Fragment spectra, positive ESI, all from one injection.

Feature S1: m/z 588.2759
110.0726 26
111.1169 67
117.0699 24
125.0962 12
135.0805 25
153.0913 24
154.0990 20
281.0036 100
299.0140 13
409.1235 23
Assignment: Low-mass fragments fit 153.0913 C9H13O2+, 135.0805 C9H11O+, 125.0962 C8H13O+, 117.0699 C9H9+, 111.1169 C8H15+. RT 11.9 min.

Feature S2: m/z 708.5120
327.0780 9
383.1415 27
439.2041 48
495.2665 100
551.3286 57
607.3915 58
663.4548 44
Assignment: Reads as siloxane background ion. This scan alone may not settle the call. RT 11.8 min.

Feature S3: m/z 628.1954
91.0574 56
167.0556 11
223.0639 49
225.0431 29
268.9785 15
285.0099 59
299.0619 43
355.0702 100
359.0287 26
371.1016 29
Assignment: Reads as siloxane background ion. RT 11.6 min.

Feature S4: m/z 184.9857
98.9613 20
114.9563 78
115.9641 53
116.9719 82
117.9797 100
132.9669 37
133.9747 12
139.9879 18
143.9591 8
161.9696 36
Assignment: Reads as inorganic or metal-containing ion. RT 11.7 min.

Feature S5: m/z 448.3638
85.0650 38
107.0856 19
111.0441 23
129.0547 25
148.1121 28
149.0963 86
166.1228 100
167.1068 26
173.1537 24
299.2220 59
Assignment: Ion formula probably C24H50NO6+. This scan alone may not settle the call. RT 11.5 min.
Fragment ions: 85.0650 C5H9O+; 107.0856 C8H11+; 111.0441 C6H7O2+; 129.0547 C6H9O3+; 149.0963 C10H13O+; 166.1228 C10H16NO+; 167.1068 C10H15O2+; 173.1537 C10H21O2+

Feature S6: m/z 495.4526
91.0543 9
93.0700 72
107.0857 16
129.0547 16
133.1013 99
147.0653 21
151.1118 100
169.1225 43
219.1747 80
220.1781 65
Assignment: Candidate ion formulas, none certain: C30H59N2O3+ 0.57. The first would be C30H58N2O3 as [M+H]+. If C30H59N2O3+: main product ions: 219.1747 C15H23O+, 169.1225 C10H17O2+, 151.1118 C10H15O+, 133.1013 C10H13+, 129.0547 C6H9O3+, 107.0857 C8H11+, 93.0700 C7H9+, 91.0543 C7H7+. RT 11.6 min.

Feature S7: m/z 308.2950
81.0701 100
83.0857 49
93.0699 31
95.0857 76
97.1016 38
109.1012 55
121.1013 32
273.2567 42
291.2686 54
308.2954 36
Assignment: C20H38NO+; most likely C20H37NO as [M+H]+. No structure assigned. RT 11.7 min.
Fragment ions: 81.0701 C6H9+; 83.0857 C6H11+; 93.0699 C7H9+; 95.0857 C7H11+; 97.1016 C7H13+; 109.1012 C8H13+; 121.1013 C9H13+; 291.2686 C20H35O+ (loss of NH3); 308.2954 precursor

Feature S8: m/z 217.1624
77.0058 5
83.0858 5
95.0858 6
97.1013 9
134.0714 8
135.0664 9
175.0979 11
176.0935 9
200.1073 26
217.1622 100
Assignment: Ion formula probably C12H25OS+. This scan alone may not settle the call. RT 11.6 min.

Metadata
Source given for the study: environmental samples
Instrument: Q Exactive
Study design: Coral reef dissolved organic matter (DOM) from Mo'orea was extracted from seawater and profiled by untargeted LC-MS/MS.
Method: Q Exactive LC-MS/MS, PPL extract
Material: seawater DOM (PPL extract)
Setting: coral reef, Mo'orea
Study: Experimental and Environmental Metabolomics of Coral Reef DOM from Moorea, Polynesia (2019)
